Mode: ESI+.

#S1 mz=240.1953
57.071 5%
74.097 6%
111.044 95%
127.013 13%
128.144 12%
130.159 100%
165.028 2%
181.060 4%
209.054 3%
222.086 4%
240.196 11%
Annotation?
C14H26NO2+; most likely C14H25NO2 as [M+H]+. No structure assigned. RT = 168 s.
Peaks:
57.071: C4H9+
74.097: C4H12N+
111.044: C6H7O2+
128.144: C8H18N+
130.159: C8H20N+
240.196: C14H26NO2+ precursor
Candidates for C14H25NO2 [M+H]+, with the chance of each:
[5-[(dibutylamino)methyl]furan-2-yl]methanol, CCCCN(CCCC)Cc1ccc(CO)o1, p=0.11
not listed, p=0.89

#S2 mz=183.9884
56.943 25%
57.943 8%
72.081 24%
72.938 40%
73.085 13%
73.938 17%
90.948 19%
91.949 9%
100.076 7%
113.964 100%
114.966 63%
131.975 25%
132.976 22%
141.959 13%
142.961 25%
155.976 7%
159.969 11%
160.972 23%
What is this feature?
Likely inorganic or metal-containing ion. RT = 426 s

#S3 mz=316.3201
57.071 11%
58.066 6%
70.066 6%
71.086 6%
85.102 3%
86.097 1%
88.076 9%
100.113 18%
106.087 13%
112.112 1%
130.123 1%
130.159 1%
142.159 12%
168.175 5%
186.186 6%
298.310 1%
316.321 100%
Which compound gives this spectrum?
C19H42NO2+; most likely C19H41NO2 as [M+H]+. No structure assigned. A better scan would help confirm this. RT = 169 s.
Peaks:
57.071: C4H9+
58.066: C3H8N+
70.066: C4H8N+
71.086: C5H11+
85.102: C6H13+
86.097: C5H12N+
88.076: C4H10NO+
100.113: C6H14N+
106.087: C4H12NO2+
112.112: C7H14N+
130.123: C7H16NO+
130.159: C8H20N+
142.159: C9H20N+
168.175: C11H22N+
186.186: C11H24NO+
316.321: C19H42NO2+ precursor
Candidates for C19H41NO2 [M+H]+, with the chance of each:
1-(dibutylamino)-3-octoxypropan-2-ol, CCCCCCCCOCC(O)CN(CCCC)CCCC, p=0.30
not listed, p=0.70

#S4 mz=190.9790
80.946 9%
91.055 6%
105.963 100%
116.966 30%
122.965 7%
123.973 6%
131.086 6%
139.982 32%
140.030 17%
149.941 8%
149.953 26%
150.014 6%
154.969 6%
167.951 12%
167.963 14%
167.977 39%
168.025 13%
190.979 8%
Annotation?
Likely inorganic or metal-containing ion. A better scan would help confirm this. RT = 356 s

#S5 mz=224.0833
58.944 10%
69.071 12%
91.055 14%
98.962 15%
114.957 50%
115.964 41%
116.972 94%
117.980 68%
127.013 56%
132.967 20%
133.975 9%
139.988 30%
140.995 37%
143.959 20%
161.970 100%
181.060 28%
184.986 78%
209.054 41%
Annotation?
Ion formula C12H15ClNO+; adduct and structure open. A better scan would help confirm this. Some main peaks are unassigned, so the spectrum may be mixed. RT = 296 s

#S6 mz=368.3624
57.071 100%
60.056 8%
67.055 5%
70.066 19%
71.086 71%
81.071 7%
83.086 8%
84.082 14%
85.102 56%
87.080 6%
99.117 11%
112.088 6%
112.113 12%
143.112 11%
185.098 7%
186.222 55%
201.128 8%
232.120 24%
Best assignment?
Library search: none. Tentative formulas, best first: C22H46N3O+ (87% of fragment height). Fragments with one fitting formula: 112.113 C7H14N+, 99.117 C7H15+, 85.102 C6H13+, 84.082 C5H10N+, 83.086 C6H11+, 81.071 C6H9+, 71.086 C5H11+, 70.066 C4H8N+, 67.055 C5H7+, 57.071 C4H9+. RT = 155 s

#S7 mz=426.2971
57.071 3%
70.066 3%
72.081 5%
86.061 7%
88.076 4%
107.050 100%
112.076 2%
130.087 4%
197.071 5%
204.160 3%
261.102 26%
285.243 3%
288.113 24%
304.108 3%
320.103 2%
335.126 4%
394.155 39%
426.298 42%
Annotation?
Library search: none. Formula: undetermined. Fragments with one fitting formula: 107.050 C7H7O+, 86.061 C4H8NO+. RT = 169 s

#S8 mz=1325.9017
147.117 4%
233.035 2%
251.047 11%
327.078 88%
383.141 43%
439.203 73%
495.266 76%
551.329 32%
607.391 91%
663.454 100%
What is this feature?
Best ion formula, uncertain: C84H127O8P2+. Class: Organic phosphoric acids and derivatives. Another ion of the same compound would help confirm this. RT = 306 s.
Peaks:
251.047: C12H12O4P+

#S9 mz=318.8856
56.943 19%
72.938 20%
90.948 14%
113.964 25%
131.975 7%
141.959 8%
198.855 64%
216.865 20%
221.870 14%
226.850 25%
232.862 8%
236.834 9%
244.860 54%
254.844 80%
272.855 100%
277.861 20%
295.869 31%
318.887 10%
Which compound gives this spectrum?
Likely inorganic or metal-containing ion. RT = 360 s

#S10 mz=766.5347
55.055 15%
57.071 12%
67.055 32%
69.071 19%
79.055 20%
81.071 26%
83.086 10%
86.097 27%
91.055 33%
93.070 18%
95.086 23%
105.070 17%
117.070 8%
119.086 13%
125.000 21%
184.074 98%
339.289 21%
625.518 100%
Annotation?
Ion formula C43H77NO8P+; adduct and structure open. Class: Glycerophospholipids. RT = 234 s.
Peaks:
55.055: C4H7+
57.071: C4H9+
67.055: C5H7+
69.071: C5H9+
79.055: C6H7+
81.071: C6H9+
83.086: C6H11+
86.097: C5H12N+
91.055: C7H7+
93.070: C7H9+
95.086: C7H11+
105.070: C8H9+
117.070: C9H9+
119.086: C9H11+
125.000: C2H6O4P+
184.074: C5H15NO4P+
339.289: C21H39O3+

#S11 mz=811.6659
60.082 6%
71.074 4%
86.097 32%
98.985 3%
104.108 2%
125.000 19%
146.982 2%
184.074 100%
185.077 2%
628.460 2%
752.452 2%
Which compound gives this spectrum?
Likely the lipid SM 42:3;O2 (C47H91N2O6P, [M+H]+). RT = 202 s.
Peaks:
60.082: C3H10N+
86.097: C5H12N+
125.000: C2H6O4P+
184.074: C5H15NO4P+

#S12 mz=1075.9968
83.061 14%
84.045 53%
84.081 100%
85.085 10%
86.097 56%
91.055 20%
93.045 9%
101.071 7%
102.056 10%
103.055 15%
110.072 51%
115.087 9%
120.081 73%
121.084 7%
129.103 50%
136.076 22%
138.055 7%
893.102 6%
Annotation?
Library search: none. Formula: undetermined. Fragments with one fitting formula: 120.081 C8H10N+, 115.087 C5H11N2O+, 110.072 C5H8N3+, 103.055 C8H7+, 102.056 C4H8NO2+, 101.071 C4H9N2O+, 93.045 C5H5N2+, 91.055 C7H7+, 86.097 C5H12N+, 84.081 C5H10N+, 84.045 C4H6NO+, 83.061 C4H7N2+. RT = 361 s

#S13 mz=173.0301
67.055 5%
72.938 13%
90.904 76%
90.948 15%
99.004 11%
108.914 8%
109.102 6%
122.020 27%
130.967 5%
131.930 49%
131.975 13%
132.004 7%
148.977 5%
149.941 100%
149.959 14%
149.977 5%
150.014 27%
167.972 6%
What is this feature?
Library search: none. Formula: undetermined. RT = 449 s

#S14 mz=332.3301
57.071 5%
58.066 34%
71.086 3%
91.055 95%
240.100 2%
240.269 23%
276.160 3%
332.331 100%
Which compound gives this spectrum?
[M]+ of C23H42N; a weak lead is Benzyl-dimethyl-tetradecylammonium, CCCCCCCCCCCCCC[N+](C)(C)Cc1ccccc1 or something close to it. Class: Benzene and substituted derivatives. RT = 182 s.
Peaks:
57.071: C4H9+
58.066: C3H8N+
91.055: C7H7+
240.269: C16H34N+ loss of C7H8
332.331: C23H42N+ precursor
Candidates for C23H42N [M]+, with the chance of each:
Benzyl-dimethyl-tetradecylammonium, CCCCCCCCCCCCCC[N+](C)(C)Cc1ccccc1, p=0.68
not listed, p=0.32

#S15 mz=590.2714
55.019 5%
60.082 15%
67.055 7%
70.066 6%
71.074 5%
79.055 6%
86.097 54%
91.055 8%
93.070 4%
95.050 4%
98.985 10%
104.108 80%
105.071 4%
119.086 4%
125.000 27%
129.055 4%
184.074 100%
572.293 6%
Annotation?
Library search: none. Tentative formulas, best first: C27H45NO11P+ (96% of fragment height). Fragments with one fitting formula: 104.108 C5H14NO+, 91.055 C7H7+, 86.097 C5H12N+, 79.055 C6H7+, 70.066 C4H8N+, 67.055 C5H7+, 60.082 C3H10N+. RT = 153 s

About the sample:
Source: Mus musculus
Mass spectrometer: Q Exactive Plus
Material: lung tissue
Latitude and longitude as deposited: 35.19 N, 97.44 W
Health: influenza
Method: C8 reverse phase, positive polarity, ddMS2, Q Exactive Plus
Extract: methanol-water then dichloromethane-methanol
Treatment: influenza A virus infection
Dataset: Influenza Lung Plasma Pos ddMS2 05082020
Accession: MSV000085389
